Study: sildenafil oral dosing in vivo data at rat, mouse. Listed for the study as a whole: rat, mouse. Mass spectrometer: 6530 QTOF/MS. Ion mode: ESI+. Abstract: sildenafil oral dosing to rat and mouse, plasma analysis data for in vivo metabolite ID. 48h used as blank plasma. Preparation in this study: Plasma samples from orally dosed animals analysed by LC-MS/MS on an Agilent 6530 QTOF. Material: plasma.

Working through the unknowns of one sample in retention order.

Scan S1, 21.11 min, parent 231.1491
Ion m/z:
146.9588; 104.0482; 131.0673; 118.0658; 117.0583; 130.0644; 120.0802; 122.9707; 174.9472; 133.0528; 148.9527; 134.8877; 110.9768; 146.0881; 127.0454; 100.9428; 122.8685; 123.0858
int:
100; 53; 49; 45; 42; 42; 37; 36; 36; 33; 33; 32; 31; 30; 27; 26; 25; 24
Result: Tentative composition C14H19N2O+. Some main peaks are unassigned, so the spectrum may be mixed.

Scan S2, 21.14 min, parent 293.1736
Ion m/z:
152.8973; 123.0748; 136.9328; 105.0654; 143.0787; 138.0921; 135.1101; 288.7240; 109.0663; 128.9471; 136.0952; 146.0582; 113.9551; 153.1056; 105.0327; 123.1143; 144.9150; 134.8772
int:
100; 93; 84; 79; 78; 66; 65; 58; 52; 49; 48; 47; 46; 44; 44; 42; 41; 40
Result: Low-mass fragments fit 105.0654 C3H9N2O2+.

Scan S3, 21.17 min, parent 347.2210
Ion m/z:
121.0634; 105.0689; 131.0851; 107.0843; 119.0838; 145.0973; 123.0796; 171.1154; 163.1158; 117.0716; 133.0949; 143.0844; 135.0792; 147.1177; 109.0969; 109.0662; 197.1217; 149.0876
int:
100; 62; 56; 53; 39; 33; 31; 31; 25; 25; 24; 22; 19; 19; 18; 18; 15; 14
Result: Ion C21H31O4+, likely [M+H]+ of C21H30O4; structure open.
